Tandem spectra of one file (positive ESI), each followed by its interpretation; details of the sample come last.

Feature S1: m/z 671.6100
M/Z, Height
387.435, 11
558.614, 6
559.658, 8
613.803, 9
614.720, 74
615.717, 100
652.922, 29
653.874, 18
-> Likely inorganic or metal-containing ion. Eluted at 64.4 min.

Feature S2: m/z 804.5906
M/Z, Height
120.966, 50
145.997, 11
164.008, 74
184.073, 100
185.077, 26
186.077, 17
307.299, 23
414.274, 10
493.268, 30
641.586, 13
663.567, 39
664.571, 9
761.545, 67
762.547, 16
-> Ion formula probably C45H84NNaO7P+. This scan alone may not settle the call. Eluted at 62.8 min.
Peaks:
- 145.997 C2H6NNaO3P+
- 164.008 C2H8NNaO4P+
- 307.299 C21H39O+
- 493.268 C25H43NaO6P+
- 761.545 C43H79NaO7P+ loss of C2H5N

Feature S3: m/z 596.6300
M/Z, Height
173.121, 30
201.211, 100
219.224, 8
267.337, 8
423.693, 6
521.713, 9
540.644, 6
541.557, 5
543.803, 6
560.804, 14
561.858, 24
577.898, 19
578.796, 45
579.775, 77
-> Likely inorganic or metal-containing ion. Eluted at 66.1 min.

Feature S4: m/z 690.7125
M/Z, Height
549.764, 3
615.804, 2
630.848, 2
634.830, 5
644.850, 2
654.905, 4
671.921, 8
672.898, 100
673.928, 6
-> Likely inorganic or metal-containing ion. Eluted at 66.1 min.

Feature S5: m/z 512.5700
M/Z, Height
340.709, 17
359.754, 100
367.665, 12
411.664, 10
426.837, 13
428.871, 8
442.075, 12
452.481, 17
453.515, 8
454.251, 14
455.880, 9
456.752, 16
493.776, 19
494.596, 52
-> Likely inorganic or metal-containing ion. Eluted at 72.4 min.

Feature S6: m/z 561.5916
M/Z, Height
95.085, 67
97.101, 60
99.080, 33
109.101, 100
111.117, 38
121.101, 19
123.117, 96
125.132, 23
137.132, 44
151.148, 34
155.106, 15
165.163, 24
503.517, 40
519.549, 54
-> Fragments with one fitting formula: 165.163 C12H21+, 151.148 C11H19+, 137.132 C10H17+, 125.132 C9H17+, 123.117 C9H15+, 121.101 C9H13+, 111.117 C8H15+, 109.101 C8H13+, 97.101 C7H13+, 95.085 C7H11+. Candidate ion formulas, none certain: C39H77O+ (score 0.12, explains 90%). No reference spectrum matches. Eluted at 66.0 min.

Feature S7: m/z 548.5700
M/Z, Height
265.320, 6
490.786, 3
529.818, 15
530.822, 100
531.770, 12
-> Likely inorganic or metal-containing ion. Eluted at 66.4 min.

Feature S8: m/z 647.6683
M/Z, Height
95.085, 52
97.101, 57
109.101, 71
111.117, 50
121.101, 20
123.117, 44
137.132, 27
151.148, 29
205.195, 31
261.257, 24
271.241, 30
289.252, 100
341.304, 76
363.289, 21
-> Fragments with one fitting formula: 151.148 C11H19+, 137.132 C10H17+, 123.117 C9H15+, 121.101 C9H13+, 111.117 C8H15+, 109.101 C8H13+, 97.101 C7H13+, 95.085 C7H11+. No formula scored well. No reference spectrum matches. Eluted at 63.7 min.

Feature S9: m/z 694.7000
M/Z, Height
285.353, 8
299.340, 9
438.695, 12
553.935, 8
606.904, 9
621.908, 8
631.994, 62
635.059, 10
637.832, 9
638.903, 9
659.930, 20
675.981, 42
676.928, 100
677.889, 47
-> Likely inorganic or metal-containing ion. Eluted at 67.5 min.

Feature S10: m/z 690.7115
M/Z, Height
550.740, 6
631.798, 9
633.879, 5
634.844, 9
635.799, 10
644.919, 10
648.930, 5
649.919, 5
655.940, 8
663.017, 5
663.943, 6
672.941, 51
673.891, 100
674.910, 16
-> Likely inorganic or metal-containing ion. Eluted at 68.5 min.

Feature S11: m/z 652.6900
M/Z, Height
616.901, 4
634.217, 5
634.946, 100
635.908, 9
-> Likely inorganic or metal-containing ion. Eluted at 64.5 min.

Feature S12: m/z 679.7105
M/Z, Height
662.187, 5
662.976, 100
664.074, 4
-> Likely inorganic or metal-containing ion. Eluted at 67.9 min.

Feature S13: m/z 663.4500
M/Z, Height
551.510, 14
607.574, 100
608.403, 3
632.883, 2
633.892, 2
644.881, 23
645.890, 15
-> The ion is C42H64O4P+. This scan alone may not settle the call. Much of the strong signal is not assigned to this ion. Eluted at 65.8 min.

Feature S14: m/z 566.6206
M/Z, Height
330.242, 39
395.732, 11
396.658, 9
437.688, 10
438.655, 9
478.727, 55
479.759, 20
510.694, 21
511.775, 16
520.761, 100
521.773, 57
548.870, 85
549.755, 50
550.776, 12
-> Likely inorganic or metal-containing ion. Eluted at 73.5 min.

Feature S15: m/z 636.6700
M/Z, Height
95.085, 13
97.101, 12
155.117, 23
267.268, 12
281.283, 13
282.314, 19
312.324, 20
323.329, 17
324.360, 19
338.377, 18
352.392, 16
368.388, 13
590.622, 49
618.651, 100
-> Fragments with one fitting formula: 97.101 C7H13+, 95.085 C7H11+. No formula scored well. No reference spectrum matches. Eluted at 67.9 min.

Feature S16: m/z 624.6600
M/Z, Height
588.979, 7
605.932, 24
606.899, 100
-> Likely inorganic or metal-containing ion. This scan alone may not settle the call. Eluted at 65.3 min.

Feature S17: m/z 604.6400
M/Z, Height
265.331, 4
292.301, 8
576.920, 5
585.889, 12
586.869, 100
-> Likely inorganic or metal-containing ion. Eluted at 69.8 min.

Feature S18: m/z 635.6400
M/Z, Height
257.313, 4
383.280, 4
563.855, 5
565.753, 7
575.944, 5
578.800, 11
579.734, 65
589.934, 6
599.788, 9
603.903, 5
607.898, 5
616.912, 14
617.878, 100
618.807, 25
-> Likely inorganic or metal-containing ion. Eluted at 65.2 min.

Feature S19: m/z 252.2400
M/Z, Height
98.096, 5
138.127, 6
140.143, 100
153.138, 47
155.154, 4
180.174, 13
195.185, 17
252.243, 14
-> C15H30N3+; most likely C15H29N3 as [M+H]+. No structure assigned. Eluted at 73.5 min.
Peaks:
- 98.096 C6H12N+ loss of C9H18N2
- 138.127 C9H16N+ loss of C6H14N2
- 140.143 C9H18N+ loss of C6H12N2
- 153.138 C9H17N2+ loss of C6H13N
- 180.174 C12H22N+ loss of C3H8N2
- 195.185 C12H23N2+ loss of C3H7N
- 252.243 C15H30N3+ (precursor)

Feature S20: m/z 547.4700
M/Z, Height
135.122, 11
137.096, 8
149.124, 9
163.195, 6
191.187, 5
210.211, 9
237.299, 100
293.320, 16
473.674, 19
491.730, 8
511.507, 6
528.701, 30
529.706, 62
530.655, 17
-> The ion is C35H63O4+. This scan alone may not settle the call. Eluted at 65.3 min.

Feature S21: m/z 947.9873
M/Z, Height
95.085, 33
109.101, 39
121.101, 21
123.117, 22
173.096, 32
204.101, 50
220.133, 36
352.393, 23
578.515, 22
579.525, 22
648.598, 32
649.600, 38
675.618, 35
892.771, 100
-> Fragments with one fitting formula: 123.117 C9H15+, 121.101 C9H13+, 109.101 C8H13+, 95.085 C7H11+. No formula scored well. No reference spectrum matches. Eluted at 73.1 min.

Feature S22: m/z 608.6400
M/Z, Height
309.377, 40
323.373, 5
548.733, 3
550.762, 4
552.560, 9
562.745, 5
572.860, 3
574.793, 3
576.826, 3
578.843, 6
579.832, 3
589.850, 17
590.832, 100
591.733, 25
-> Likely inorganic or metal-containing ion. Eluted at 65.4 min.

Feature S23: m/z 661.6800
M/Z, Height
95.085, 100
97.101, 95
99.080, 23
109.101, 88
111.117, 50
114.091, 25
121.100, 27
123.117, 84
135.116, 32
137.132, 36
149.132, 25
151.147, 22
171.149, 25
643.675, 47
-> Fragments with one fitting formula: 151.147 C11H19+, 149.132 C11H17+, 137.132 C10H17+, 135.116 C10H15+, 123.117 C9H15+, 121.100 C9H13+, 111.117 C8H15+, 109.101 C8H13+, 97.101 C7H13+, 95.085 C7H11+. No formula scored well. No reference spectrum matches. Eluted at 69.5 min.

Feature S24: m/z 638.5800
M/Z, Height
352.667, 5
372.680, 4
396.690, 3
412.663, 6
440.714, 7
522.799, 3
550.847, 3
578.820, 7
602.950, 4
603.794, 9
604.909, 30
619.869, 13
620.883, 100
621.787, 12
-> The ion is C41H77NNaO2+. Another ion of the same compound would help confirm this. Eluted at 63.3 min.

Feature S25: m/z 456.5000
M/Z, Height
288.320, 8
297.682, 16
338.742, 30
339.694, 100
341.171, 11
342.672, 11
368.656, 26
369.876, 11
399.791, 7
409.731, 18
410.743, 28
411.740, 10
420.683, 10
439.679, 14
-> Likely inorganic or metal-containing ion. Eluted at 70.3 min.

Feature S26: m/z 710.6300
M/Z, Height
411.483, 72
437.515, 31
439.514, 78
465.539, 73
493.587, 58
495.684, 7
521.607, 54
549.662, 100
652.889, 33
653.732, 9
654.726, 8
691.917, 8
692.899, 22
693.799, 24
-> The ion is C43H84NO6+. This scan alone may not settle the call. Eluted at 66.6 min.

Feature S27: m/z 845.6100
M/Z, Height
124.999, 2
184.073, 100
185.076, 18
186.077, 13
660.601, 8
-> A weak lead: PS 40:2, C46H86NO10P, [M+H]+. The selected precursor is its M+1 isotope peak. Eluted at 63.2 min.

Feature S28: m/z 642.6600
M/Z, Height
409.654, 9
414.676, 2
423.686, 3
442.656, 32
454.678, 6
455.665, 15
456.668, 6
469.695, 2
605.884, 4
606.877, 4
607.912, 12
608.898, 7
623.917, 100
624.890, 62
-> Likely inorganic or metal-containing ion. Eluted at 64.5 min.

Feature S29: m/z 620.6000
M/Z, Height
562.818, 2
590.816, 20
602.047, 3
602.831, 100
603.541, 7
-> Likely inorganic or metal-containing ion. Eluted at 63.2 min.

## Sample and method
Sample origin: Homo sapiens
Acquired on: LTQ Orbitrap Velos
Time: 12 h
Treatment: mock infection
Material: primary human airway epithelial cells
Method: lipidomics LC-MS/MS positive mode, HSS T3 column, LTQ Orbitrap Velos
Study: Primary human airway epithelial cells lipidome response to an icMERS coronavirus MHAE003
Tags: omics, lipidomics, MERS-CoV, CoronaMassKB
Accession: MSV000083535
